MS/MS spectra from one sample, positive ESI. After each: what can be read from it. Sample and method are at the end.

{"spectrum": "S1", "parent_mz": 427.2555, "precursor_charge": "1+", "energy": 57, "mz_values": [70.029,70.066,72.045,83.061,86.061,86.097,127.087,128.107,139.123,155.081,157.134,167.118,169.097,185.128,195.113,213.122,215.139,272.160,310.176,314.171,409.244,427.257], "intensity_values": [4,100,9,8,2,16,12,20,12,9,2,8,2,4,34,10,48,20,4,4,6,5], "annotation": ["","C4H8N+","C3H6NO+","C4H7N2+","","C5H12N+","C6H11N2O+","C7H14NO+","C8H15N2+","C7H11N2O2+","","C9H15N2O+","","C9H17N2O2+","C10H15N2O2+","","C10H19N2O3+","C12H22N3O4+ loss of C8H13NO2","","","","precursor"]}
-> Likely formula C20H34N4O6 ([M+H]+, ion C20H35N4O6+). Likely class: Polypeptides. (p = 0.89). RT = 0.9 min.
Ranked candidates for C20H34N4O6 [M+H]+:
- CC(=O)NC(CC(C)C)C(=O)NCC(=O)N1CCCC1C(=O)NC(C(=O)O)C(C)C (in silico) (0.12)
- other (0.88)

{"spectrum": "S2", "parent_mz": 264.1319, "precursor_charge": "1+", "energy": 57, "mz_values": [66.031,66.035,91.054,247.097,264.132], "intensity_values": [1,1,1,1,100], "annotation": ["C2H5NNa+ loss of C9H14N2O3","C4H4N+ loss of C7H15N2NaO3","C7H7+ loss of C4H12N3NaO3","","precursor"]}
-> Composition C11H19N3NaO3+; not identified further. Likely class: Carboxylic acids and derivatives. This ion alone may not settle the call. (p = 0.98). RT = 1.0 min

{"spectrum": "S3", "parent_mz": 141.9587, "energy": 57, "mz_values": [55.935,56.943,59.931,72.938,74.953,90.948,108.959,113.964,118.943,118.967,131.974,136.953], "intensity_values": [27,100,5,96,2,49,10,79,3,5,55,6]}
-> Reads as inorganic or metal-containing ion. (p = 0.80). RT = 1.0 min

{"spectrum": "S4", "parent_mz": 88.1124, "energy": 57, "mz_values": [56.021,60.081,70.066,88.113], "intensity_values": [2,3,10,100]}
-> Composition C5H14N+; not identified further. A better scan would help confirm this. RT = 1.0 min

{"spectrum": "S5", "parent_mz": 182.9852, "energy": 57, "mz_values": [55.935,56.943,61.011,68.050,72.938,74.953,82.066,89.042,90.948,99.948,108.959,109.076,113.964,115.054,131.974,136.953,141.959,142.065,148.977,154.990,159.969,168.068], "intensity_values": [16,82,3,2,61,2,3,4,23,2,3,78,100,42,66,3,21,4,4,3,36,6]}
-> Reads as inorganic or metal-containing ion. (p = 0.80). RT = 1.0 min

{"spectrum": "S6", "parent_mz": 427.2552, "precursor_charge": "1+", "energy": 57, "mz_values": [70.029,70.066,72.045,72.081,83.061,86.097,127.087,128.107,139.123,155.081,157.133,167.118,185.129,195.113,213.123,215.139,272.160,310.176,314.170,381.251,409.245,427.255], "intensity_values": [3,100,9,3,9,13,11,24,10,8,3,6,4,34,10,47,19,3,3,2,6,5], "annotation": ["","C4H8N+","C3H6NO+","","C4H7N2+","C5H12N+","C6H11N2O+","C7H14NO+","C8H15N2+","C7H11N2O2+","","C9H15N2O+","C9H17N2O2+","C10H15N2O2+","C10H17N2O3+","C10H19N2O3+","C12H22N3O4+ loss of C8H13NO2","","","","C20H33N4O5+ loss of H2O","precursor"]}
-> Likely formula C20H34N4O6 ([M+H]+, ion C20H35N4O6+). Likely class: Polypeptides. (p = 0.89). RT = 1.0 min.
Ranked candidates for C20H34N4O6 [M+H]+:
- CC(=O)NC(CC(C)C)C(=O)NCC(=O)N1CCCC1C(=O)NC(C(=O)O)C(C)C (in silico) (0.12)
- other (0.88)

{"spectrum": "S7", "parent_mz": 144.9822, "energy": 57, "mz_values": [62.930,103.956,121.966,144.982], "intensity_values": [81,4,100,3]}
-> Reads as inorganic or metal-containing ion. (p = 0.80). RT = 1.0 min

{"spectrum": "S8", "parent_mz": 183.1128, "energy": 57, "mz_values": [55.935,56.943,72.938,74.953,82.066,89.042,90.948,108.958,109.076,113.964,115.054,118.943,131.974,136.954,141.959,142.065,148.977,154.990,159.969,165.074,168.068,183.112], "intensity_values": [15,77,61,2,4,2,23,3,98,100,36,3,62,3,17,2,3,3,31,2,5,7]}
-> Reads as inorganic or metal-containing ion. (p = 0.80) The spectrum may be mixed. RT = 1.0 min

{"spectrum": "S9", "parent_mz": 215.1390, "energy": 57, "mz_values": [53.039,54.042,56.050,69.070,70.066,72.081,72.938,77.039,86.097,95.049,96.053,102.055,105.045,106.048,127.087,128.090,141.000,142.004,158.027,159.031,198.096,215.140], "intensity_values": [11,6,14,9,18,5,8,4,100,25,29,33,10,11,6,11,17,24,13,21,23,9], "annotation": ["C4H5+ loss of C6H14N2O3","","C3H6N+ loss of C7H13NO3","C5H9+ loss of C5H10N2O3","C4H8N+ loss of C6H11NO3","C4H10N+ loss of C6H9NO3","","","C5H12N+ loss of C5H7NO3","C6H7O+ loss of C4H12N2O2","","C4H8NO2+ loss of C6H11NO","C6H5N2+ loss of C4H14O3","","C6H11N2O+ loss of C4H8O2","","","","","","","precursor"]}
-> Likely formula C10H18N2O3 ([M+H]+, ion C10H19N2O3+). (p = 0.76) The spectrum may be mixed. RT = 1.0 min

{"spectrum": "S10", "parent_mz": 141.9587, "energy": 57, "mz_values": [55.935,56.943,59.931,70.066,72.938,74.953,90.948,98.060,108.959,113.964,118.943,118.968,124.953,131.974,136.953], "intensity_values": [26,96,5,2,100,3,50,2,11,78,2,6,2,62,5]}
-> Reads as inorganic or metal-containing ion. (p = 0.80). RT = 1.0 min

{"spectrum": "S11", "parent_mz": 175.1078, "precursor_charge": "1+", "energy": 57, "mz_values": [69.070,70.066,86.097,129.102,132.102], "intensity_values": [5,3,100,12,19], "annotation": ["C5H9+ loss of C2H6N2O3","","C5H12N+ loss of C2H3NO3","C6H13N2O+ loss of CH2O2","C6H14NO2+ loss of HNCO"]}
-> Tentatively 2-(carbamoylamino)-3-methylpentanoic acid, CCC(C)C(NC(N)=O)C(=O)O or a related isomer (C7H14N2O3, [M+H]+). Likely class: Carboxylic acids and derivatives. (p = 0.51). RT = 1.1 min.
Ranked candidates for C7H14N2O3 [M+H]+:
- 2-(carbamoylamino)-3-methylpentanoic acid, CCC(C)C(NC(N)=O)C(=O)O (0.40)
- CC(C)CC(NC(N)=O)C(=O)O (0.04)
- other (0.56)

{"spectrum": "S12", "parent_mz": 185.0921, "energy": 57, "mz_values": [57.935,60.045,70.066,94.053,95.061,97.040,98.060,107.061,111.056,114.957,116.972,117.980,119.061,121.076,123.056,131.061,132.967,139.087,149.071,157.097,167.082,185.092], "intensity_values": [12,18,90,10,19,8,8,44,14,8,26,18,25,44,10,9,7,13,78,14,50,100], "annotation": ["","C2H6NO+ loss of C6H7NO2","C4H8N+ loss of C4H5NO3","C5H6N2+•","C5H7N2+ loss of C3H6O3","C4H5N2O+ loss of C4H8O2","C5H8NO+ loss of C3H5NO2","C6H7N2+ loss of C2H6O3","C5H7N2O+ loss of C3H6O2","","","","C7H7N2+ loss of CH6O3","C7H9N2+ loss of CH2O2 + H2O","C6H7N2O+ loss of C2H6O2","C8H7N2+ loss of 3 H2O","","C7H11N2O+ loss of CH2O2","C8H9N2O+ loss of 2 H2O","C7H13N2O2+ loss of CO","C8H11N2O2+ loss of H2O","precursor"]}
-> Tentatively O=C1NC(CO)C(=O)N2CCCC12 or a related isomer (C8H12N2O3, [M+H]+). (p = 0.58). RT = 1.1 min.
Ranked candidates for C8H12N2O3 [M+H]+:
- O=C1NC(CO)C(=O)N2CCCC12 (0.58)
- O=C1C(CO)NC(=O)N2CCCC12 (0.04)
- other (0.38)

{"spectrum": "S13", "parent_mz": 242.1500, "precursor_charge": "1+", "energy": 57, "mz_values": [56.050,69.070,84.045,86.097,129.066,169.133,197.129,225.123,242.150], "intensity_values": [7,15,82,85,18,3,56,100,9], "annotation": ["C3H6N+ loss of C8H14N2O3","C5H9+ loss of C6H11N3O3","C4H6NO+ loss of C7H14N2O2","C5H12N+ loss of C6H8N2O3","C5H9N2O2+ loss of C6H11NO","","C10H17N2O2+ loss of CH3NO","C11H17N2O3+ loss of NH3","precursor"]}
-> Tentatively CC(C)CC1NC(=O)C(CCC(N)=O)NC1=O or a related isomer (C11H19N3O3, [M+H]+). Likely class: Carboxylic acids and derivatives. (p = 0.64). RT = 1.1 min.
Ranked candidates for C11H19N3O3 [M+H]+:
- CC(C)CC1NC(=O)C(CCC(N)=O)NC1=O (0.64)
- 3-(5-butan-2-yl-3,6-dioxopiperazin-2-yl)propanamide, CCC(C)C1NC(=O)C(CCC(N)=O)NC1=O (in silico) (0.03)
- other (0.33)

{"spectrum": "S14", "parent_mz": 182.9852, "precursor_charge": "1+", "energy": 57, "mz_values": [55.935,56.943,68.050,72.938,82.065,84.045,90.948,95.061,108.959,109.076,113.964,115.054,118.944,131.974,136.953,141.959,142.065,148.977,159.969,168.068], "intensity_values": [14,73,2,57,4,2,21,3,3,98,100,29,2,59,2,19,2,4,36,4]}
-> Reads as inorganic or metal-containing ion. (p = 0.80). RT = 1.1 min

{"spectrum": "S15", "parent_mz": 86.0968, "energy": 57, "mz_values": [56.050,57.058,58.066,68.050,69.034,69.070,86.097], "intensity_values": [17,25,10,6,26,57,100], "annotation": ["C3H6N+ loss of C2H6","","C3H8N+ loss of C2H4","","","C5H9+ loss of NH3","precursor"]}
-> Likely formula C5H11N ([M+H]+, ion C5H12N+). (p = 0.80). RT = 1.1 min.
Ranked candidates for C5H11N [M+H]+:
- pentan-2-imine, CCCC(C)=N (0.15)
- Piperidine, C1CCNCC1 (0.10)
- other (0.75)

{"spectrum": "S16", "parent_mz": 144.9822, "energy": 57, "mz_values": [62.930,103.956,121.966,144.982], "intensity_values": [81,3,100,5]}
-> Reads as inorganic or metal-containing ion. (p = 0.80). RT = 1.1 min

{"spectrum": "S17", "parent_mz": 124.0871, "energy": 57, "mz_values": [52.019,53.039,66.034,68.050,78.034,79.042,80.050,83.061,89.965,96.045,104.922,107.061,124.087], "intensity_values": [1,7,1,2,8,1,51,16,1,46,1,3,100], "annotation": ["","C4H5+ loss of C2H5N3","","","C5H4N+ loss of CH6N2","","C5H6N+ loss of CH4N2","C4H7N2+ loss of C2H3N","","","","C6H7N2+ loss of NH3","precursor"]}
-> Composition C6H10N3+; not identified further. A better scan would help confirm this. (p = 0.98) The spectrum may be mixed. RT = 1.1 min

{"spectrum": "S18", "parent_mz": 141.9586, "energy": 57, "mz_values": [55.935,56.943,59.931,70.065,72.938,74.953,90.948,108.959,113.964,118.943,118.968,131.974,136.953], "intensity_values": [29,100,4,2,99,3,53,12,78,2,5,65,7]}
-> Reads as inorganic or metal-containing ion. (p = 0.80). RT = 1.1 min

{"spectrum": "S19", "parent_mz": 124.0395, "energy": 57, "mz_values": [53.039,62.028,66.034,68.050,78.034,79.042,80.050,81.058,83.061,96.045,107.061,124.040], "intensity_values": [3,1,1,1,3,1,23,1,15,20,3,100], "annotation": ["C4H5+ loss of C2HNO2","","C4H4N+ loss of C2H2O2","","C5H4N+ loss of CH2O2","","C5H6N+ loss of CO2","","","C5H6NO+ loss of CO","","precursor"]}
-> [M+H]+ of C6H5NO2, probably nicotinic acid, O=C(O)c1cccnc1. (p = 0.71) The spectrum may be mixed. RT = 1.1 min.
Ranked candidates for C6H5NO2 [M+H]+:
- nicotinic acid, O=C(O)c1cccnc1 (0.71)
- Isonicotinic acid, O=C(O)c1ccncc1 (0.07)
- 1,4-dihydrofuro[3,4-b]pyrrol-6-one, O=C1OCc2cc[nH]c21 (0.03)
- other (0.19)

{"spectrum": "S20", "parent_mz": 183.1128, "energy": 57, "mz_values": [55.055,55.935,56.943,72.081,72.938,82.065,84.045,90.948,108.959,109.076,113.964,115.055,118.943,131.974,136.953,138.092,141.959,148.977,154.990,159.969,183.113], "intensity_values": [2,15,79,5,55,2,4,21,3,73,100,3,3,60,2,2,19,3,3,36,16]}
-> Best ion formula, uncertain: C9H15N2O2+. May be an in-source fragment. Much of the strong signal is not assigned to this ion. The spectrum may be mixed. RT = 1.1 min

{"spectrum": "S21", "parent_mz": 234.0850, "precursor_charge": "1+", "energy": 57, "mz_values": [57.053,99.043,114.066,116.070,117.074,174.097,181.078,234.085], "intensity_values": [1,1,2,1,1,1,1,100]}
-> Composition C9H13N3NaO3+; not identified further. This ion alone may not settle the call. RT = 1.1 min

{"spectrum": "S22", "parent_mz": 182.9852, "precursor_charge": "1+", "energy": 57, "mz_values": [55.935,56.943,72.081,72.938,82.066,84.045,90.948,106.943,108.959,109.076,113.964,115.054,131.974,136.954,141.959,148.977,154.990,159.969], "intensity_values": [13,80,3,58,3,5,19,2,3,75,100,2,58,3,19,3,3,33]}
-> Reads as inorganic or metal-containing ion. (p = 0.80). RT = 1.1 min

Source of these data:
Acquired on: Thermo Q Exactive HF hybrid Orbitrap
Material: bacterial growth medium
Medium: Brain Heart Infusion
Run type: medium control
Dose: 20 µM
Treatment: Sumatriptansuccinate
Title: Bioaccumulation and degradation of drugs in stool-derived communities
